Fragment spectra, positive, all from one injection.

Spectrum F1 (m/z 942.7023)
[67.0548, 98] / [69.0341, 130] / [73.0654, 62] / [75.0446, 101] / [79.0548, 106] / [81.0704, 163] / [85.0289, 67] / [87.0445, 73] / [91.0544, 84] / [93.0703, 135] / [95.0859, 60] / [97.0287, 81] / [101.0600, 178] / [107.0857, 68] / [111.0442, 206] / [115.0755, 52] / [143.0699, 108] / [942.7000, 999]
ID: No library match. No confident formula. Low-mass fragments fit 115.0755 C6H11O2+, 111.0442 C6H7O2+, 107.0857 C8H11+, 101.0600 C5H9O2+, 97.0287 C5H5O2+, 95.0859 C7H11+, 93.0703 C7H9+, 91.0544 C7H7+, 87.0445 C4H7O2+, 85.0289 C4H5O2+, 81.0704 C6H9+, 79.0548 C6H7+, 75.0446 C3H7O2+, 73.0654 C4H9O+, 69.0341 C4H5O+, 67.0548 C5H7+. It comes off at 10.7 min.

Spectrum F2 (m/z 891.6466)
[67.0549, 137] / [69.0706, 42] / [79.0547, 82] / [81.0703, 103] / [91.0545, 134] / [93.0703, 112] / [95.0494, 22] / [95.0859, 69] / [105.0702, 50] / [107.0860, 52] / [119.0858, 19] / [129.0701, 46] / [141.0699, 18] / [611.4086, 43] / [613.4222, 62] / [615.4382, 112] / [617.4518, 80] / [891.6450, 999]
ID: Tentative composition C54H87N2O8+. Estimated probability 0.57. It comes off at 10.9 min.
Peak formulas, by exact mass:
67.0549 = C5H7+
69.0706 = C5H9+
79.0547 = C6H7+
81.0703 = C6H9+
91.0545 = C7H7+
93.0703 = C7H9+
95.0494 = C6H7O+
95.0859 = C7H11+
105.0702 = C8H9+
107.0860 = C8H11+
119.0858 = C9H11+
129.0701 = C10H9+
141.0699 = C11H9+
611.4086 = C36H55N2O6+
613.4222 = C36H57N2O6+
615.4382 = C36H59N2O6+
617.4518 = C36H61N2O6+
891.6450 = C54H87N2O8+ (precursor)

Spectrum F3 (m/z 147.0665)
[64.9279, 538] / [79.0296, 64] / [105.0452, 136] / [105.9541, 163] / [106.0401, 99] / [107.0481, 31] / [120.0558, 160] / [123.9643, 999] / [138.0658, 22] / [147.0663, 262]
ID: Ion formula C7H7N4+; adduct and structure open. Possibly formed in the source. Much of the strong signal is not assigned to this ion. It comes off at 11.6 min.

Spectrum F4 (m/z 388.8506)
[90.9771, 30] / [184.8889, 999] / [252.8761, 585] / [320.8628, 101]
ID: Reads as inorganic or metal-containing ion. Estimated probability 0.80. It comes off at 12.1 min.

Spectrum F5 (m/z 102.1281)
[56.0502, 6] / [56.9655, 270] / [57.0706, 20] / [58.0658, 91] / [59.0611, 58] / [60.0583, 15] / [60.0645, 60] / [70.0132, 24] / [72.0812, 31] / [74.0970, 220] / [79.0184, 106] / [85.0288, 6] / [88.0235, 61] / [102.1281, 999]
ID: Ion C6H16N+, likely [M+H]+ of C6H15N; structure open. It comes off at 12.1 min.

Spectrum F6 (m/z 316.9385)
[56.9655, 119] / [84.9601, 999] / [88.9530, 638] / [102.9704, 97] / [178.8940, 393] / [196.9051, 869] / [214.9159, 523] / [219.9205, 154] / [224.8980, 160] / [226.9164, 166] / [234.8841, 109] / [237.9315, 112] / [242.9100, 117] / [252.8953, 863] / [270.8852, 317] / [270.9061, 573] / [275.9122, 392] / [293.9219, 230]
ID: Reads as inorganic or metal-containing ion. Estimated probability 0.80. It comes off at 12.2 min.

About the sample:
Acquired on: Q Exactive Plus
Setting: city: Ladera Ranch
State: CA
Extract: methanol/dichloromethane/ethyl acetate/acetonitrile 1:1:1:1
Material: backyard soil
Method: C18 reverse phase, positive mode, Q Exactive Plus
Data set: Universtiy of Oklahoma USA soils 2019
